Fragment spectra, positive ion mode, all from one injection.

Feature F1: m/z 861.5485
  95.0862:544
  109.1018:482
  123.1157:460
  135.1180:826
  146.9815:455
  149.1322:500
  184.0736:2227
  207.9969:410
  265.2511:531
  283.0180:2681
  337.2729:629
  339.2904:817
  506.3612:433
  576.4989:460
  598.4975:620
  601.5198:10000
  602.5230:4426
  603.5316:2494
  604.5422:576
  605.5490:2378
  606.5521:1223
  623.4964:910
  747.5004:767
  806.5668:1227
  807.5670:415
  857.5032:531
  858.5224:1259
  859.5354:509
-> Probably PI 36:3, C45H81O13P, as [M+H]+. This ion alone may not settle the call. Confidence 0.82. Retention time: 503 s.
Assigned peaks: 95.0862 = C7H11+; 109.1018 = C8H13+; 149.1322 = C11H17+; 184.0736 = C9H12O4+•; 339.2904 = C21H39O3+; 601.5198 = C39H69O4+; 605.5490 = C39H73O4+; 747.5004 = C36H76O13P+

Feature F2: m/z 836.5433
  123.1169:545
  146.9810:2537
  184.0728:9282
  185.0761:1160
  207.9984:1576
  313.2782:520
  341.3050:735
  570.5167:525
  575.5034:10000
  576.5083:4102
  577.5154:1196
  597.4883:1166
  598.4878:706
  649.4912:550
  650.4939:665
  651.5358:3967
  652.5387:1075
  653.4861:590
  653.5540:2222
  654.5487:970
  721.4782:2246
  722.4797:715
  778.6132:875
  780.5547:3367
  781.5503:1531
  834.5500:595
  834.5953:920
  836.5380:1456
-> C46H79NO10P+; most likely C46H78NO10P as [M+H]+. No structure assigned. Class: Glycerophospholipids. Confidence 0.87. Retention time: 528 s.
Assigned peaks: 123.1169 = C9H15+; 184.0728 = C5H15NO4P+; 341.3050 = C21H41O3+; 575.5034 = C37H67O4+; 597.4883 = C39H65O4+; 650.4939 = C45H64NO2+; 651.5358 = C43H71O4+; 780.5547 = C44H79NO8P+ loss of C2O2; 836.5380 = C46H79NO10P+ precursor

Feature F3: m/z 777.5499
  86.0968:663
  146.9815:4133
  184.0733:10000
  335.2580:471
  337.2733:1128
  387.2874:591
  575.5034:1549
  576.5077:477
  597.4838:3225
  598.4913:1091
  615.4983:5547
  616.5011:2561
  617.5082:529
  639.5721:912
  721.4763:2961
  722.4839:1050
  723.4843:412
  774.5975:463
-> A weak lead: PE 36:2;O2, C41H78NO10P, [M+H]+. The selected precursor is its M+1 isotope peak. Confidence 0.56. Retention time: 547 s.

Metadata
Source given for the study: food metagenome
Mass spectrometer: maXis
Preparation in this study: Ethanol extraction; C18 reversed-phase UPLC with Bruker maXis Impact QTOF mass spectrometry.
Material: food
Extract: ethanol
Method: C18 RP-UPLC, Bruker maXis Impact QTOF
Dataset: ONR - Human Diet - QTOF
